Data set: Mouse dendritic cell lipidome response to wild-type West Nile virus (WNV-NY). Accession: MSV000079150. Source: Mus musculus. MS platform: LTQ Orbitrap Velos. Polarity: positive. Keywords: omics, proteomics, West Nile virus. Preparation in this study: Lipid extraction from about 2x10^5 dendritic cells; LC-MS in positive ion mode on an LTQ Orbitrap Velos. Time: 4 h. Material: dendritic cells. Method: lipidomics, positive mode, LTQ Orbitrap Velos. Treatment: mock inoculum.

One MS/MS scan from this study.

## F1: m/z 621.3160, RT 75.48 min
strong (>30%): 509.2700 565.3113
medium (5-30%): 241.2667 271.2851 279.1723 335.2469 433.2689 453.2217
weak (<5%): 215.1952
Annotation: The ion is C33H51O7P2+. This scan alone may not settle the call.
